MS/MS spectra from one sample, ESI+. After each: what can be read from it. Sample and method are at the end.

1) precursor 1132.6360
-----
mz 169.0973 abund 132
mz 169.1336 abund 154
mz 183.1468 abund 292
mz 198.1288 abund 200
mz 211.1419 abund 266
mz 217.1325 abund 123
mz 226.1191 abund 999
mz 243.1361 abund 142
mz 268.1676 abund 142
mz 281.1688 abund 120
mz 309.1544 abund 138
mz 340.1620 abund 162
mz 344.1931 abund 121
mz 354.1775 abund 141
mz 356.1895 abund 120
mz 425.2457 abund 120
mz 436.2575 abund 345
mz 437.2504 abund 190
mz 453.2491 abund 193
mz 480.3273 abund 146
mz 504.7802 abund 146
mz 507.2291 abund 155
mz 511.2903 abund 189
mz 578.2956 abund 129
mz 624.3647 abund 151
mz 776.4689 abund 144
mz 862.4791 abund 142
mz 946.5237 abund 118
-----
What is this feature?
By mass alone: 169.1336 C9H17N2O+, 169.0973 C8H13N2O2+. Formula: undetermined. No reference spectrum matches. Elutes at 322 s.

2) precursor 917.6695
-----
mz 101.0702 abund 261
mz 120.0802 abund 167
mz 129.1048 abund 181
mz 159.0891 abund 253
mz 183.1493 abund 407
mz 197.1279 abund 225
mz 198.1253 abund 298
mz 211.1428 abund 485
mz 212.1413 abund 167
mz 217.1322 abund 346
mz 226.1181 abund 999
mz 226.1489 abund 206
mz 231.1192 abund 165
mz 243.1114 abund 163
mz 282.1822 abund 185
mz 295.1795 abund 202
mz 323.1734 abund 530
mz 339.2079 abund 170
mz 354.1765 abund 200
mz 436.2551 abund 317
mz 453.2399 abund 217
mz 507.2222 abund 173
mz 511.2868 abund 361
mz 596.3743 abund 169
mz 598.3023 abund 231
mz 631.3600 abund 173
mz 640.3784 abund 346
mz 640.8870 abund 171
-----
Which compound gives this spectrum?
By mass alone: 120.0802 C8H10N+, 101.0702 C4H9N2O+. Formula: undetermined. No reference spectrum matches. Elutes at 325 s.

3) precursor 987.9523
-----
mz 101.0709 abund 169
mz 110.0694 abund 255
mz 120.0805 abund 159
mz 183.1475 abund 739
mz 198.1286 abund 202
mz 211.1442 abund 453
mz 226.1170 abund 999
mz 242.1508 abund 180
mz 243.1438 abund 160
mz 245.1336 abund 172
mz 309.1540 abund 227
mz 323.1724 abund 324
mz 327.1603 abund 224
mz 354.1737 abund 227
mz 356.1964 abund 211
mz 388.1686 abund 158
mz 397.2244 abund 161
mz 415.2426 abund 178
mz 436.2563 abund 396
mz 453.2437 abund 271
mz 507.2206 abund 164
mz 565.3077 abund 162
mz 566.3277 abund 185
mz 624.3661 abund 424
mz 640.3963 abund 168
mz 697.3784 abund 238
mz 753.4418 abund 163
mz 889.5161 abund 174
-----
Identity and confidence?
By mass alone: 120.0805 C8H10N+, 101.0709 C4H9N2O+. Formula: undetermined. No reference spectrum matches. Elutes at 326 s.

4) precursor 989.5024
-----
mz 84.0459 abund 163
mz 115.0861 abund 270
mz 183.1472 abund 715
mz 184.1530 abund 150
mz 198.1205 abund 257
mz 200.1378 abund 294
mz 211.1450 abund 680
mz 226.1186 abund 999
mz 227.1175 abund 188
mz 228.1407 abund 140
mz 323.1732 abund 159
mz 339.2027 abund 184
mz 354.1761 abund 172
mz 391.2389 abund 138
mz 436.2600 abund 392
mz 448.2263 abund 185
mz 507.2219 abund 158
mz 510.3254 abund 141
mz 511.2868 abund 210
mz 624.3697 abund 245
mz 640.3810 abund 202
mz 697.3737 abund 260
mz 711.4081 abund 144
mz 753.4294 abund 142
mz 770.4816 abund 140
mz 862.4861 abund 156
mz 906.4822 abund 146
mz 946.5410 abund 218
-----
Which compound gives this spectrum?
By mass alone: 115.0861 C5H11N2O+. Formula: undetermined. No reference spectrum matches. Elutes at 326 s.

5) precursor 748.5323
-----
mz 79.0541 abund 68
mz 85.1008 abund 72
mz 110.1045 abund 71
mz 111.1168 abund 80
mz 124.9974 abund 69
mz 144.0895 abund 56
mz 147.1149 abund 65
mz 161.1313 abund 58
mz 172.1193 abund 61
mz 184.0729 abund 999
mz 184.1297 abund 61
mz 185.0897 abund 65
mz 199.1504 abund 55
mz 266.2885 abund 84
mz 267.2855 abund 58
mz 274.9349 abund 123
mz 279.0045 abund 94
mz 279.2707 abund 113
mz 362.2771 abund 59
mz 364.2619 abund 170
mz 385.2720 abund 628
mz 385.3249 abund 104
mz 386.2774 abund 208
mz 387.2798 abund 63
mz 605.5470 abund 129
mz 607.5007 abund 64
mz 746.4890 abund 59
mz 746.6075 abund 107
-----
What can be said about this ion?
By mass alone: 172.1193 C6H14N5O+, 111.1168 C8H15+, 85.1008 C6H13+, 79.0541 C6H7+. Formula: undetermined. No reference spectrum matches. Elutes at 529 s.

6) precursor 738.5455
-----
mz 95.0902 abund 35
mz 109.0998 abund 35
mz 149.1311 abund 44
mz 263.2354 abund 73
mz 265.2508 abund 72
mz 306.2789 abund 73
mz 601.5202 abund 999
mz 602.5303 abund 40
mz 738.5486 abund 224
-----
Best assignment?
Ion formula probably C42H77NO7P+. Likely class: Glycerophospholipids. This scan alone may not settle the call. Confidence 0.77. Elutes at 585 s.
Annotated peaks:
- 306.2789: C20H36NO+
- 738.5486: C42H77NO7P+ (precursor)

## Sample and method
Organism or sample type: Homo sapiens
Acquired on: maXis
Material: breast milk
Method: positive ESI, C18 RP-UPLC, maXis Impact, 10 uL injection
Clinical group: healthy
Extract: methanol-water (4:1)
Repository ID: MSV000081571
